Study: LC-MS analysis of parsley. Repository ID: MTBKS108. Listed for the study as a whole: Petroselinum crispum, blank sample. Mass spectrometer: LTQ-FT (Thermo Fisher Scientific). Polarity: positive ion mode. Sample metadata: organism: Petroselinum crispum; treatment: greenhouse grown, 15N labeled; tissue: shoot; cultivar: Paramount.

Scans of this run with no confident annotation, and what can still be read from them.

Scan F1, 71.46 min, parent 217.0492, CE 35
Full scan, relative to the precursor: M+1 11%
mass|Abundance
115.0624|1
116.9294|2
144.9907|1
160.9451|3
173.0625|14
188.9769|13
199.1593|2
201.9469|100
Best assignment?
Tentative composition C12H9O4+. This scan alone may not settle the call. Some main peaks are unassigned, so the spectrum may be mixed.

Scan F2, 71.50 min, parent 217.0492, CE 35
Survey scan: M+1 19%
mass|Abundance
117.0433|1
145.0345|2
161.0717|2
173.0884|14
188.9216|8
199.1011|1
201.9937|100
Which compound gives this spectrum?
Tentative composition C12H9O4+. This scan alone may not settle the call. Some main peaks are unassigned, so the spectrum may be mixed.

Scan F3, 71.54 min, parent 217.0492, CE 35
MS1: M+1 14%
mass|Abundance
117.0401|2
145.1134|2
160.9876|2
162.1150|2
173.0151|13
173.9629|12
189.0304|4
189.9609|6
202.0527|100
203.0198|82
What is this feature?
Tentative composition C12H9O4+. This scan alone may not settle the call. Some main peaks are unassigned, so the spectrum may be mixed.

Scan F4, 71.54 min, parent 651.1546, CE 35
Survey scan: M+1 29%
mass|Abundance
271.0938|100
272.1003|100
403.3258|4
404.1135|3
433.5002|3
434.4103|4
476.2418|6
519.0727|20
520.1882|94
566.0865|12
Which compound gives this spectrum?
Ranked ion formulas (unconfirmed): C40H25F2N2O3S+ (71% of fragment height).

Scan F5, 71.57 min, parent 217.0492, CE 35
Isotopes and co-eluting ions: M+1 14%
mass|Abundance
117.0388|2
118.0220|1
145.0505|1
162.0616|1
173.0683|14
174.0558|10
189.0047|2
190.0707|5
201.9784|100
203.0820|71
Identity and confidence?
Tentative composition C12H9O4+. This scan alone may not settle the call. Some main peaks are unassigned, so the spectrum may be mixed.

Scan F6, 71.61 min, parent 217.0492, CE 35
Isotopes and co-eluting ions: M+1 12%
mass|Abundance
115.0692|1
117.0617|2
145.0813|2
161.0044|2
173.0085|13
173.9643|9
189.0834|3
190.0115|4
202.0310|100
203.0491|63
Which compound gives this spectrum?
Tentative composition C12H9O4+. This scan alone may not settle the call. Some main peaks are unassigned, so the spectrum may be mixed.

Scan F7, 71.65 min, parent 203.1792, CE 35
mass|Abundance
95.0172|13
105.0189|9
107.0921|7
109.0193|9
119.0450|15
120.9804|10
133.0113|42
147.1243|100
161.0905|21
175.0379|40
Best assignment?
No confident match or formula. The spectrum may be mixed.

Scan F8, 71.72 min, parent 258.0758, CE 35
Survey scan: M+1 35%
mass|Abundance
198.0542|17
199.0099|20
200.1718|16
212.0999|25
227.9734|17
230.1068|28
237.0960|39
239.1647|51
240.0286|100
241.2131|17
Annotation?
Mass differences fit C2H4O2 to 198.0542.

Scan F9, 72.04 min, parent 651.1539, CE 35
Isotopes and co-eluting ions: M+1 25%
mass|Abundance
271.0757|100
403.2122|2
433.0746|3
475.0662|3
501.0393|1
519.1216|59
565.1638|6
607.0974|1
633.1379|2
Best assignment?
Ranked ion formulas (unconfirmed): C23H32N4O16P+ (91% of fragment height).

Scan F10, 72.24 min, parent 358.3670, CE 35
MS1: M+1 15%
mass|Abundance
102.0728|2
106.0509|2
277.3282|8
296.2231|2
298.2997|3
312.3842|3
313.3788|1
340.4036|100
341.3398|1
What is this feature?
Tentative composition C22H48NO2+. This scan alone may not settle the call. Some main peaks are unassigned, so the spectrum may be mixed.

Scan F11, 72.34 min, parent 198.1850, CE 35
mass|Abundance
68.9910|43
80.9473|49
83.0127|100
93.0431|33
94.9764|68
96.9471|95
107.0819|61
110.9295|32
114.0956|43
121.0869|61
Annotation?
Tentative composition C12H24NO+. Some main peaks are unassigned, so the spectrum may be mixed.

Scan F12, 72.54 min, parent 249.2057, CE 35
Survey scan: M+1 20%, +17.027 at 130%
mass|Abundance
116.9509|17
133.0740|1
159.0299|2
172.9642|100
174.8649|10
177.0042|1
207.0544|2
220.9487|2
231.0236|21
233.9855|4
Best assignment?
Likely inorganic or metal-containing ion. This scan alone may not settle the call.

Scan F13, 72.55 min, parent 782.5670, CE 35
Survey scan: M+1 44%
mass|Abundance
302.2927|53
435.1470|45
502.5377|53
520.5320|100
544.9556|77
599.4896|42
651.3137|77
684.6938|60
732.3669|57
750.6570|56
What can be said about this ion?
Tentative composition C44H81NO8P+. This scan alone may not settle the call. Some main peaks are unassigned, so the spectrum may be mixed.

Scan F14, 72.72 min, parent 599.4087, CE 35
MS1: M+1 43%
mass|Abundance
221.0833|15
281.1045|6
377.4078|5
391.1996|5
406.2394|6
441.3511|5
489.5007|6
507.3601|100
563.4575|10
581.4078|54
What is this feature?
Tentative composition C40H55O4+.
Fragment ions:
- 507.3601 C37H47O+ loss of C3H8O3
- 441.3511 C33H45+ loss of C7H10O4

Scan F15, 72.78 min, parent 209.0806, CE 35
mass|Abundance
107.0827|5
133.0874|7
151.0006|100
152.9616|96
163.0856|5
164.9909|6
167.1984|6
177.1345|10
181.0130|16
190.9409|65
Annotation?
Tentative composition C11H13O4+. The call may need more than this one scan. Some main peaks are unassigned, so the spectrum may be mixed.
